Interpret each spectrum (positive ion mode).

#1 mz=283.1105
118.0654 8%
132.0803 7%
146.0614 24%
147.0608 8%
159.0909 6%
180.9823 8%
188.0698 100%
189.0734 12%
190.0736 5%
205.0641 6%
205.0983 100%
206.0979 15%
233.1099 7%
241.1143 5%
Fragments with one fitting formula: 132.0803 C9H10N+, 118.0654 C8H8N+. Formula candidates: C13H19N2O3S+ (76% of fragment height). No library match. RT = 1.8 min

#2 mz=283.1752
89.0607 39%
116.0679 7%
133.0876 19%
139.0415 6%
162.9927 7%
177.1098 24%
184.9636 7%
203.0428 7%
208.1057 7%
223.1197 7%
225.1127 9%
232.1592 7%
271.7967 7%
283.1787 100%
Fragments with one fitting formula: 89.0607 C4H9O2+. Often a marker: 89.0607 (polyethylene glycol unit); isomers are possible. No confident formula. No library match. RT = 1.9 min

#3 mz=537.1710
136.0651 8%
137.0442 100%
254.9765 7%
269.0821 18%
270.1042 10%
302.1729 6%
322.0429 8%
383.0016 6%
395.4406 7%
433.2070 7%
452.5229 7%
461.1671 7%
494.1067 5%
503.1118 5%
Best ion formula, uncertain: C20H25N8O10+. Another ion of the same compound would help confirm this. (p = 0.54). RT = 1.1 min

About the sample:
Organism: Mus musculus
MS platform: maXis
Health: autism spectrum disorder model
Project: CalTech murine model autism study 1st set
